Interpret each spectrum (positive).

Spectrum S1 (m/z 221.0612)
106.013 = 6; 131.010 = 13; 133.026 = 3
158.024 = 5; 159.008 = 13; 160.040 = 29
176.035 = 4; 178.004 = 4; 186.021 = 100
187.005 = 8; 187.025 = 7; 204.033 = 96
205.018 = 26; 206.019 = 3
Reads as calcium adduct ion (CaC6H16N3OCl+). RT = 117 s

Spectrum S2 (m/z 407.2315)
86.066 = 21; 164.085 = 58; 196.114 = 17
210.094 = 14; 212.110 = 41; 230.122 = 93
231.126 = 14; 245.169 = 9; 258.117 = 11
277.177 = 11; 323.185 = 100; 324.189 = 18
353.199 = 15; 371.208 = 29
Precursor loses 2 H2O to 371.208, 3 H2O to 353.199. RT = 127 s

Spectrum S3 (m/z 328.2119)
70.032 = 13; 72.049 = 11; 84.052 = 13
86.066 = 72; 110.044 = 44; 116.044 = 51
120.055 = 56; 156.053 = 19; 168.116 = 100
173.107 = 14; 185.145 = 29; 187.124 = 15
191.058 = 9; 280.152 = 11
Low-mass fragments fit 173.107 C11H13N2+, 120.055 C6H6N3+. RT = 136 s

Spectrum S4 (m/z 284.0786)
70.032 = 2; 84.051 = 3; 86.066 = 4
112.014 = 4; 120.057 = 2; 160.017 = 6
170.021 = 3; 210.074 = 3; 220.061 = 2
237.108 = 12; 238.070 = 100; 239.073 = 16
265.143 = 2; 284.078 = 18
Candidate ion formulas, none certain: C12H14NO7+ (score 0.28, explains 43%). RT = 137 s

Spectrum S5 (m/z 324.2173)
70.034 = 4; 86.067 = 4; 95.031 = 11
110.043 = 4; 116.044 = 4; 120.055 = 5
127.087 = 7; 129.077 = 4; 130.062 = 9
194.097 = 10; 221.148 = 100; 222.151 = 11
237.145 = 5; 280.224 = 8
Ion formula probably C18H30NO4+. A better scan would help confirm this. Some main peaks are unassigned, so the spectrum may be mixed. RT = 141 s

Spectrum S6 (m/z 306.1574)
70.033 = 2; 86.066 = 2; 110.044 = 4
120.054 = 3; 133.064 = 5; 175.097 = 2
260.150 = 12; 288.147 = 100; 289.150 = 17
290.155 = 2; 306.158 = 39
Precursor loses H2O to 288.147, CH2O2 to 260.150. RT = 145 s

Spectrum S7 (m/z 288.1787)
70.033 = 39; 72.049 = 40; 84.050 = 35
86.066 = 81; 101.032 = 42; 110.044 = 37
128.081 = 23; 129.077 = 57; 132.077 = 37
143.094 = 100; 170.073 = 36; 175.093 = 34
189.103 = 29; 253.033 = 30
Unknown. RT = 145 s

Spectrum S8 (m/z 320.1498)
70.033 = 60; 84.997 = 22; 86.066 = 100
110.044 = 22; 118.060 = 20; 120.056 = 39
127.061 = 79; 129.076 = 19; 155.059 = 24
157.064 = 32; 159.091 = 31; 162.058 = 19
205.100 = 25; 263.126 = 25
Low-mass fragments fit 159.091 C10H11N2+, 120.056 C6H6N3+. Possible markers: 159.091 (tryptophan immonium). RT = 147 s

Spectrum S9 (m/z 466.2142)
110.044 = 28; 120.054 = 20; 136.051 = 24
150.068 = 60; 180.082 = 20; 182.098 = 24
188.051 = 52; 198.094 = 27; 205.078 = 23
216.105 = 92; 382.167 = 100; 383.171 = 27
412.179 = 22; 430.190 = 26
No annotation. RT = 149 s

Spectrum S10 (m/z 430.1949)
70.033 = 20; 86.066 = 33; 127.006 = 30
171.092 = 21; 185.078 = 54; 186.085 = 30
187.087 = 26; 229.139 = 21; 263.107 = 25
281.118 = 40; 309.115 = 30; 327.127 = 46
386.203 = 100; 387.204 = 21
Precursor loses CO2 to 386.203. Low-mass fragments fit 171.092 C11H11N2+. RT = 152 s

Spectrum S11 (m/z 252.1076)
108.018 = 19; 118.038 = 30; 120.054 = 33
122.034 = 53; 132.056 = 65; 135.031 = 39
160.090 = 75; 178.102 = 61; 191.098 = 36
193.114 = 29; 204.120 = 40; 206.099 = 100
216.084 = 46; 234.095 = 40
Low-mass fragments fit 122.034 C5H4N3O+. RT = 154 s

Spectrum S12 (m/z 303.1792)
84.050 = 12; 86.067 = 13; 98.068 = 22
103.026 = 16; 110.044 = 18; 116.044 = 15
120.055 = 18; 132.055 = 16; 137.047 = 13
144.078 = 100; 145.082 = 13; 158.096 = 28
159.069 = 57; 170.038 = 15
Low-mass fragments fit 158.096 C11H12N+. RT = 155 s

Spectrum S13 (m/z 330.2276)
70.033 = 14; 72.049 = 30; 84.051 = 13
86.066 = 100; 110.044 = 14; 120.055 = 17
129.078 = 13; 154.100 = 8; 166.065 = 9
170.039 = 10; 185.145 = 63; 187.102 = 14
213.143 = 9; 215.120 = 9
Ion formula probably C17H32NO5+. A better scan would help confirm this. Some main peaks are unassigned, so the spectrum may be mixed. RT = 156 s

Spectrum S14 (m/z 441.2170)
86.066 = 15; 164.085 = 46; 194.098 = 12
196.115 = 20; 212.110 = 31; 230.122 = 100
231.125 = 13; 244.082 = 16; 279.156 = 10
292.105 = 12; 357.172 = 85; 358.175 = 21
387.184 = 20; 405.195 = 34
Precursor loses 2 H2O to 405.195, 3 H2O to 387.184. RT = 157 s

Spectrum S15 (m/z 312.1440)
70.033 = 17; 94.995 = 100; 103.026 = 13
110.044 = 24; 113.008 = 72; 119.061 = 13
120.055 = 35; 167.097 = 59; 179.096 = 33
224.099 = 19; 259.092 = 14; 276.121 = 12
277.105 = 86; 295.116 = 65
Precursor loses NH3 to 295.116, H2O + NH3 to 277.105, 2 H2O to 276.121. Low-mass fragments fit 120.055 C6H6N3+, 119.061 C7H7N2+. RT = 159 s

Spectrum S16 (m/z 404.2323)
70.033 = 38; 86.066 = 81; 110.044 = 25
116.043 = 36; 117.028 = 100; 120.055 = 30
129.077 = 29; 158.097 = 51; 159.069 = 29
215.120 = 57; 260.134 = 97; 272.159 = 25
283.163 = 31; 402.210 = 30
Low-mass fragments fit 158.097 C11H12N+, 120.055 C6H6N3+. RT = 160 s

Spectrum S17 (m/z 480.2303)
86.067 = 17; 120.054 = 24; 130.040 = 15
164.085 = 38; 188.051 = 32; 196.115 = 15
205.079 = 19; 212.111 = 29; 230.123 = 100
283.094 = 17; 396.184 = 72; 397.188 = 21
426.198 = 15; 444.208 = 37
Precursor loses 2 H2O to 444.208, 3 H2O to 426.198. RT = 163 s

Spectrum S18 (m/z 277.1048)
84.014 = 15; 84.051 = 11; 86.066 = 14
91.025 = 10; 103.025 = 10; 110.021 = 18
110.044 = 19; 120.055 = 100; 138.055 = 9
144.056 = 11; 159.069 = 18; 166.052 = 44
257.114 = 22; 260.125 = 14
Low-mass fragments fit 138.055 C7H8NO2+, 120.055 C6H6N3+. RT = 163 s

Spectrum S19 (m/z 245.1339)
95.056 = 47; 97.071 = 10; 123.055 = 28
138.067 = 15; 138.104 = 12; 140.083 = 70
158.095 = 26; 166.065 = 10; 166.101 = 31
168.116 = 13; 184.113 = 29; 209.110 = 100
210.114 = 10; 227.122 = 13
Precursor loses H2O to 227.122. RT = 164 s

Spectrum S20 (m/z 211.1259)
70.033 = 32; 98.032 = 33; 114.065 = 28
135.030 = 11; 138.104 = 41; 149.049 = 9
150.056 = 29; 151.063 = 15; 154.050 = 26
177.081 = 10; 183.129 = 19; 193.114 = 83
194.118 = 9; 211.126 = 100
Precursor loses H2O to 193.114. RT = 164 s

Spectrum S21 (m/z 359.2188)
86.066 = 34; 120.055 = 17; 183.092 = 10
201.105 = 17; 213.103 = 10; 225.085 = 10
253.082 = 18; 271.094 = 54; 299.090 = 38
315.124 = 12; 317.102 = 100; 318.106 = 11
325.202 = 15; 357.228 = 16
Low-mass fragments fit 120.055 C6H6N3+. RT = 165 s

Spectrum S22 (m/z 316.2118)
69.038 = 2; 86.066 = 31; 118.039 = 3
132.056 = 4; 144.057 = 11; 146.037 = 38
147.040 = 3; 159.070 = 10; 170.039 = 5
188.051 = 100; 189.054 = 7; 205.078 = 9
Ion formula probably C16H30NO5+. A better scan would help confirm this. Some main peaks are unassigned, so the spectrum may be mixed. RT = 165 s

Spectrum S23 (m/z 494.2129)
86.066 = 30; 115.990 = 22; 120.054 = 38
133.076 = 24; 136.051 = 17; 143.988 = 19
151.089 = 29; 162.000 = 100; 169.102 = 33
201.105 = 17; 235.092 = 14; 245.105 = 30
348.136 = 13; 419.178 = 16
Precursor loses C2H5NO2 to 419.178. Low-mass fragments fit 169.102 C13H13+, 133.076 C8H9N2+. RT = 166 s

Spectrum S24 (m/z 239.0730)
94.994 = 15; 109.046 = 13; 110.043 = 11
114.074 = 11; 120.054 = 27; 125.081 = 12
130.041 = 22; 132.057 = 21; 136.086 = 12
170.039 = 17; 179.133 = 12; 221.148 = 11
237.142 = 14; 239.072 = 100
Low-mass fragments fit 125.081 C5H9N4+. RT = 169 s

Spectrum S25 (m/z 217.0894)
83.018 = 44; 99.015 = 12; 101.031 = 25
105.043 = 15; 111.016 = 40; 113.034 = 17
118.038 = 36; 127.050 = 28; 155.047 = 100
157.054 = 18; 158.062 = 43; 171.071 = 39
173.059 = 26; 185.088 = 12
No confident match or formula. RT = 171 s

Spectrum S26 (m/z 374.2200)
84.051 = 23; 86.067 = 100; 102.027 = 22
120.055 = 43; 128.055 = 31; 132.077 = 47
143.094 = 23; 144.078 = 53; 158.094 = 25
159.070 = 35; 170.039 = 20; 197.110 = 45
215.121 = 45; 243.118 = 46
Low-mass fragments fit 120.055 C6H6N3+. RT = 172 s

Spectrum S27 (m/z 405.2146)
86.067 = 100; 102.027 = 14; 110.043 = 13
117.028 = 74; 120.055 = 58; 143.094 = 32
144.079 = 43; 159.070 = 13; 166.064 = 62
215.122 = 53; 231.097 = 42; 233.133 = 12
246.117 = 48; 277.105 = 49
Low-mass fragments fit 120.055 C6H6N3+. RT = 173 s

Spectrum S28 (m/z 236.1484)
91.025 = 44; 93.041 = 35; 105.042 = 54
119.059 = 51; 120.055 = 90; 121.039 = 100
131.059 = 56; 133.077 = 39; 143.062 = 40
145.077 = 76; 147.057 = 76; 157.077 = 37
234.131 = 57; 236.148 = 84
Low-mass fragments fit 120.055 C6H6N3+. RT = 173 s

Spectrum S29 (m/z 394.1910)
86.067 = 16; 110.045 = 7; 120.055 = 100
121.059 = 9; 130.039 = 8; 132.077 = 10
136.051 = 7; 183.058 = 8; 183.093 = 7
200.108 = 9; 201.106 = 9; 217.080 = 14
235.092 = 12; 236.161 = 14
Low-mass fragments fit 130.039 C7H4N3+, 120.055 C6H6N3+. RT = 178 s

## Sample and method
Source: Clitocybe odora
Acquired on: impact HD
Material: mushroom fruiting body tissue
Setting: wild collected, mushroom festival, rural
Extract: methanol
Study: Mount Pisgah Mushrooms 2019 Samples
